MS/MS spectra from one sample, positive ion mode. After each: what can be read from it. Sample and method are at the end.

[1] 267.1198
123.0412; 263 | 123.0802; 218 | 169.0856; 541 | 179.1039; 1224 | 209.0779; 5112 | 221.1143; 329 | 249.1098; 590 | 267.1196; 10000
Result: Mass differences fit H2O to 249.1098. Fragments: 209.0779 C9H14NaO4+, 179.1039 C9H16NaO2+. Likely formula C12H20O5 ([M+Na]+, ion C12H20NaO5+). Retention 3.2 min.

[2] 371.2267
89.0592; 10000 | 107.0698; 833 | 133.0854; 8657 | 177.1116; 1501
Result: Assigned ions: 177.1116 C8H17O4+, 133.0854 C6H13O3+, 89.0592 C4H9O2+. Tentatively Octaethylene glycol, OCCOCCOCCOCCOCCOCCOCCOCCO (C16H34O9, [M+H]+). Likely class: Organooxygen compounds. Retention 3.2 min.
Chance of each structure for C16H34O9 [M+H]+: Octaethylene glycol, OCCOCCOCCOCCOCCOCCOCCOCCO: 0.57 | not listed: 0.43

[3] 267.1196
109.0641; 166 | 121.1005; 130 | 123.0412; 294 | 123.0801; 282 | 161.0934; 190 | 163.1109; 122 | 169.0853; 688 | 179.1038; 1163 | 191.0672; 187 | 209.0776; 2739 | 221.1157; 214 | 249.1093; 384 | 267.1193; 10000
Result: Mass differences fit H2O to 249.1093. Fragment formulas: 209.0776 C9H14NaO4+, 179.1038 C9H16NaO2+, 169.0853 C9H13O3+. Likely formula C12H20O5 ([M+Na]+, ion C12H20NaO5+). Retention 3.3 min.

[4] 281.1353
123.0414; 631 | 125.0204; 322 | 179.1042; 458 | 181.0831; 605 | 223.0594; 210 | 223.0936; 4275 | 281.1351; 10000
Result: Peaks explained: 223.0936 C10H16NaO4+, 181.0831 C8H14NaO3+, 179.1042 C9H16NaO2+, 123.0414 C5H8NaO2+. Likely formula C13H22O5 ([M+Na]+, ion C13H22NaO5+). Retention 3.3 min.

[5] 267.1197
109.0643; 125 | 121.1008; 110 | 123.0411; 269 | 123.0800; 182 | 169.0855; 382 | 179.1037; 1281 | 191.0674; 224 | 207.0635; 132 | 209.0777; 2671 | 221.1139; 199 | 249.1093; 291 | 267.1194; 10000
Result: Mass differences fit H2O to 249.1093. Main product ions: 209.0777 C9H14NaO4+, 179.1037 C9H16NaO2+, 169.0855 C9H13O3+. Likely formula C12H20O5 ([M+Na]+, ion C12H20NaO5+). Retention 3.4 min.

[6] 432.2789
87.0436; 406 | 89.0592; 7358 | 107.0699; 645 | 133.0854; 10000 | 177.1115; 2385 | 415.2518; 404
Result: [M+NH4]+ of C18H38O10, probably Nonaethylene glycol, OCCOCCOCCOCCOCCOCCOCCOCCOCCO. Likely class: Organooxygen compounds. Retention 3.4 min.
Chance of each structure for C18H38O10 [M+NH4]+: Nonaethylene glycol, OCCOCCOCCOCCOCCOCCOCCOCCOCCO: 0.88 | not listed: 0.12

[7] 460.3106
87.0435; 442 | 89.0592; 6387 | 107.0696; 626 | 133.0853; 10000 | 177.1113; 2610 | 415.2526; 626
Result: Main product ions: 177.1113 C8H17O4+, 133.0853 C6H13O3+, 107.0696 C4H11O3+, 89.0592 C4H9O2+. Tentatively PEG-10EO, CCOCCOCCOCCOCCOCCOCCOCCOCCOCCO (C20H42O10, [M+NH4]+). Likely class: Organooxygen compounds. Retention 3.4 min.
Chance of each structure for C20H42O10 [M+NH4]+: PEG-10EO, CCOCCOCCOCCOCCOCCOCCOCCOCCOCCO: 0.54 | not listed: 0.46

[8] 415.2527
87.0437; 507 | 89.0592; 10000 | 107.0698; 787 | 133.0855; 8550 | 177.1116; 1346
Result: Main product ions: 133.0855 C6H13O3+, 89.0592 C4H9O2+. Tentatively Nonaethylene glycol, OCCOCCOCCOCCOCCOCCOCCOCCOCCO (C18H38O10, [M+H]+). Retention 3.5 min.
Chance of each structure for C18H38O10 [M+H]+: Nonaethylene glycol, OCCOCCOCCOCCOCCOCCOCCOCCOCCO: 0.59 | not listed: 0.41

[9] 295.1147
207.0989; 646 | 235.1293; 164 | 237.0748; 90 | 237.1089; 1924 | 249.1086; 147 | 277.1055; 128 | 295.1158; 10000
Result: Likely formula C13H20O6 ([M+Na]+, ion C13H20NaO6+). Retention 3.6 min.

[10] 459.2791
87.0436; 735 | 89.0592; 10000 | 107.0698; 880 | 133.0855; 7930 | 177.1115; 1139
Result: Peaks explained: 133.0855 C6H13O3+, 89.0592 C4H9O2+. [M+H]+ of C20H42O11, probably decaethylene glycol, OCCOCCOCCOCCOCCOCCOCCOCCOCCOCCO. Retention 3.6 min.
Chance of each structure for C20H42O11 [M+H]+: decaethylene glycol, OCCOCCOCCOCCOCCOCCOCCOCCOCCOCCO: 0.72 | not listed: 0.28

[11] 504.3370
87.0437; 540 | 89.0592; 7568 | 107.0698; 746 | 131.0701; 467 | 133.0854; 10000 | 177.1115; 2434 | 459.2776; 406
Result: Main product ions: 177.1115 C8H17O4+, 133.0854 C6H13O3+, 107.0698 C4H11O3+, 89.0592 C4H9O2+. Tentatively CCOCCOCCOCCOCCOCCOCCOCCOCCOCCOCCO (C22H46O11, [M+NH4]+). Likely class: Organooxygen compounds. Retention 3.6 min.
Chance of each structure for C22H46O11 [M+NH4]+: CCOCCOCCOCCOCCOCCOCCOCCOCCOCCOCCO: 0.64 | OCCOCCOCCOCCOCCCCOCCOCCOCCOCCOCCO: 0.03 | not listed: 0.33

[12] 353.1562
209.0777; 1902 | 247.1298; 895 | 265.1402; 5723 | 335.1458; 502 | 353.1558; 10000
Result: Fragment formulas: 265.1402 C13H22NaO4+, 247.1298 C13H20NaO3+, 209.0777 C9H14NaO4+. Likely formula C16H26O7 ([M+Na]+, ion C16H26NaO7+). Retention 3.7 min.

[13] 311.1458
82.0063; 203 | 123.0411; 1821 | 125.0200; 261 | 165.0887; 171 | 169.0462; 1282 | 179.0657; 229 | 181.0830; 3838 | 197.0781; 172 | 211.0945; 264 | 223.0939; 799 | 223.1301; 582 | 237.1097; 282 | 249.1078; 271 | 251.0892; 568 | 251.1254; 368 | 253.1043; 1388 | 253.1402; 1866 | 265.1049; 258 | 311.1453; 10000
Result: Peaks explained: 253.1402 C12H22NaO4+, 181.0830 C8H14NaO3+. Best ion formula, uncertain: C14H24NaO6+. Retention 3.9 min.

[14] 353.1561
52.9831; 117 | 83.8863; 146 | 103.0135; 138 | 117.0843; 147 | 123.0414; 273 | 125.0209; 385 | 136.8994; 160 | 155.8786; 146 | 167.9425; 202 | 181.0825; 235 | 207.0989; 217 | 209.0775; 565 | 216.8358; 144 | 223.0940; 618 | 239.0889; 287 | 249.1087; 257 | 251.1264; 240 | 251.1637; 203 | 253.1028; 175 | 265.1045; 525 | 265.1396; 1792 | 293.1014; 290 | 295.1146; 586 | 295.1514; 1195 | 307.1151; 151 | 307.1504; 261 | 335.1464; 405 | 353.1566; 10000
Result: Mass differences fit CH2O2 to 307.1504, C6H10O4 to 207.0989. Fragment formulas: 295.1514 C14H24NaO5+, 295.1146 C13H20NaO6+, 265.1396 C13H22NaO4+, 223.0940 C10H16NaO4+. Best ion formula, uncertain: C16H26NaO7+. Retention 3.9 min.

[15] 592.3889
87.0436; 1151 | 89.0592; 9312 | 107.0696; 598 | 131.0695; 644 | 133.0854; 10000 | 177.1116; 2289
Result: Likely formula C26H54O13 ([M+NH4]+, ion C26H58NO13+). Likely class: Organooxygen compounds. Retention 4.0 min.
Chance of each structure for C26H54O13 [M+NH4]+: CCOCCOCCOCCOCCOCCOCCOCCOCCOCCOCCOCCOCCO: 0.43 | OCCOCCOCCOCCOCCOCCCCOCCOCCOCCOCCOCCOCCO: 0.05 | not listed: 0.52

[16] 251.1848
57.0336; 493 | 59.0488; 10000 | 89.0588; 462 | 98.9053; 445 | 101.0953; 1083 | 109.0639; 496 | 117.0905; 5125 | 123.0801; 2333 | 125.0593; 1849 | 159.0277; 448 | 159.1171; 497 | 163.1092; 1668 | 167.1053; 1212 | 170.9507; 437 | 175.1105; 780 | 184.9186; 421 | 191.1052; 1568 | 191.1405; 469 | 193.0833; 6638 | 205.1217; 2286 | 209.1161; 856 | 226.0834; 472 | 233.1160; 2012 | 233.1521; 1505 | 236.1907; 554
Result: Assigned ions: 117.0905 C6H13O2+, 59.0488 C3H7O+. Likely formula C12H26O5 ([M+H]+, ion C12H27O5+). Retention 4.2 min.
Chance of each structure for C12H26O5 [M+H]+: Tetrapropylene glycol, CC(O)COC(C)COC(C)COC(C)CO: 0.43 | CC(O)COC(C)COCC(C)OCC(C)O: 0.06 | not listed: 0.51

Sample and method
Instrument: LTQ Orbitrap Elite
Material: sea spray aerosol on filter
Run type: standard
Title: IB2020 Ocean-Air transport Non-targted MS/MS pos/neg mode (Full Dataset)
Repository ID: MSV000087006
